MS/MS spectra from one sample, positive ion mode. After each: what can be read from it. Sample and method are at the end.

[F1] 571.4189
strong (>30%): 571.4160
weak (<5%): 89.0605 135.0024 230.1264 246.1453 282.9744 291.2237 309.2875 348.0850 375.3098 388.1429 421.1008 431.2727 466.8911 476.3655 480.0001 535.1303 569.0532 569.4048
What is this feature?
Ion formula probably C30H60NaO8+. This ion alone may not settle the call. Retention time: 7.9 min.

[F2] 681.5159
strong (>30%): 311.2950 [C20H39O2+]
medium (5-30%): 140.0747 142.0914 221.1419 223.0937 312.2986 407.0667 505.3649 541.3103 643.5171 678.4685 678.6306 678.9395 679.4387 679.8602 681.5060 [precursor]
weak (<5%): 233.1062 453.0097 509.3823 602.4891 639.4914 669.3666
Which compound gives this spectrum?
Likely formula C36H72O11 ([M+H]+, ion C36H73O11+). This scan alone may not settle the call. Confidence 0.77. Retention time: 7.9 min.
Structure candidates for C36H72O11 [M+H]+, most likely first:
CCCCCCCCCCCCCCCCCC(=O)OCCOCCOCCOCCOCCOCCOCCOCCOCCO: 28%
not listed: 72%

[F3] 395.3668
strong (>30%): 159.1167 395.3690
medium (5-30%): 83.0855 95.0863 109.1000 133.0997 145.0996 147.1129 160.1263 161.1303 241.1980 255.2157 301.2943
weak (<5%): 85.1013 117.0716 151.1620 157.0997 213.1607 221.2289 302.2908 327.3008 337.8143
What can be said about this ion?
By mass alone: 159.1167 C12H15+, 147.1129 C6H15N2O2+, 85.1013 C6H13+, 83.0855 C6H11+. Retention time: 8.2 min.

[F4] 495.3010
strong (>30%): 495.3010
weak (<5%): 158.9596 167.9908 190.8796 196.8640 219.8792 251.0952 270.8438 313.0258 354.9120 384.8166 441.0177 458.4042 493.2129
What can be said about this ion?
Composition C29H45NaO3P+; not identified further. This ion alone may not settle the call. Retention time: 8.2 min.

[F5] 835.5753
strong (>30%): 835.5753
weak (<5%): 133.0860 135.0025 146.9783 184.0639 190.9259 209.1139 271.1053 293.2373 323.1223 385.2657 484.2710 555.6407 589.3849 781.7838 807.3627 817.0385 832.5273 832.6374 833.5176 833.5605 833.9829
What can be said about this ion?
Ion formula probably C42H84NaO14+. This ion alone may not settle the call. Retention time: 7.8 min.

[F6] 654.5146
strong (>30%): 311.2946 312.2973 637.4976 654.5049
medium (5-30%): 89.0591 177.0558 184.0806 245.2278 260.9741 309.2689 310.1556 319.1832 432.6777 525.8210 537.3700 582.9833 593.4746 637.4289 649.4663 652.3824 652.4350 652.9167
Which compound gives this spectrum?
Likely formula C34H68O10 ([M+NH4]+, ion C34H72NO10+). Retention time: 7.9 min.

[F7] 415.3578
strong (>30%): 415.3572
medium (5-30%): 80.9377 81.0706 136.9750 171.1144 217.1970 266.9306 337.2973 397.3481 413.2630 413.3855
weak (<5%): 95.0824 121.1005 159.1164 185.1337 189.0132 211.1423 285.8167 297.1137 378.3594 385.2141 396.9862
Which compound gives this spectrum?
Ion formula probably C28H47O2+. This scan alone may not settle the call. Retention time: 8.2 min.

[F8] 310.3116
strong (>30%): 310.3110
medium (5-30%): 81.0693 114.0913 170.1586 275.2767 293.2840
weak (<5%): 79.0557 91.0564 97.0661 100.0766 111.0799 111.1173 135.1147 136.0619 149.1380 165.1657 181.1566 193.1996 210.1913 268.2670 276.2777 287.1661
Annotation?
Ion formula probably C20H40NO+. Retention time: 7.7 min.

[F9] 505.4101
strong (>30%): 311.2937 [C20H39O2+]
medium (5-30%): 95.0468 125.1267 195.0005 209.0827 311.2336 311.3394 312.2994 313.3019 488.9638 503.3297
weak (<5%): 82.9466 95.0189 209.1135 244.1347 252.1082 292.1028 311.6802 483.0130 490.4341 502.3752
Identity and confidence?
Ion formula probably C28H57O7+. This ion alone may not settle the call. Confidence 0.55. Retention time: 8.0 min.

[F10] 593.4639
strong (>30%): 311.2951 [C20H39O2+] 312.2981
medium (5-30%): 90.0634 162.9066 177.1192 270.9713 311.2442 327.1973 337.0704 497.1295 591.4233 593.4680 [precursor]
weak (<5%): 160.9925 [CH5O9+] 310.2960 314.3754 344.9761 356.0905 362.9987 369.2244 401.3711 437.0593 479.2944
Identity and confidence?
Tentatively CCCCCCCCCCCCCCCCCC(=O)OCCOCCOCCOCCOCCOCCOCCO or a related isomer (C32H64O9, [M+H]+). This scan alone may not settle the call. Confidence 0.62. Retention time: 7.9 min.
Structure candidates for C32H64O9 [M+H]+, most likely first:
CCCCCCCCCCCCCCCCCC(=O)OCCOCCOCCOCCOCCOCCOCCO: 62%
not listed: 38%

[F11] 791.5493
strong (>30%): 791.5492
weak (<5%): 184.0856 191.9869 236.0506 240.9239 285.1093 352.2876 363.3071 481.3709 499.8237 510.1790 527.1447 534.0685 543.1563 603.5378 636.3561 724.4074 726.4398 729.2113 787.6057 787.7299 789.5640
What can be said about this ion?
Composition C40H80NaO13+; not identified further. This ion alone may not settle the call. Retention time: 7.9 min.

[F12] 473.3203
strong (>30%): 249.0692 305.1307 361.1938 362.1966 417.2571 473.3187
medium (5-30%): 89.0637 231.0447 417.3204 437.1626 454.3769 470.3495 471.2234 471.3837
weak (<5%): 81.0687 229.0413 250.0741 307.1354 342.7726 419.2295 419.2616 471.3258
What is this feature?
Formula candidates: C36H41+ 0.29. Precursor loses C4H8 to 417.2571. Retention time: 8.2 min.

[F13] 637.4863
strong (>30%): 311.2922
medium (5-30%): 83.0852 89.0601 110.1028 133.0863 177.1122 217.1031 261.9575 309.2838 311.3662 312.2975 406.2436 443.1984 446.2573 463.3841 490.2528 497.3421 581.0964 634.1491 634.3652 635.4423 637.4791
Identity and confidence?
Ion formula probably C34H69O10+. This scan alone may not settle the call. Retention time: 7.9 min.

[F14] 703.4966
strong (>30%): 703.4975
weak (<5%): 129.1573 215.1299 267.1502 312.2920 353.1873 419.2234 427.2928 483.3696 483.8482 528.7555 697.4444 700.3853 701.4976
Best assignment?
Ion formula probably C36H72NaO11+. This scan alone may not settle the call. Retention time: 7.9 min.

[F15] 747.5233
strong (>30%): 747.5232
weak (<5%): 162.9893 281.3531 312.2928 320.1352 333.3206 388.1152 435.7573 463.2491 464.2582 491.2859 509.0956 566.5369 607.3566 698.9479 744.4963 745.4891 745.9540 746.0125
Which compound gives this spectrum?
Ion formula probably C38H76NaO12+. This scan alone may not settle the call. Retention time: 7.9 min.
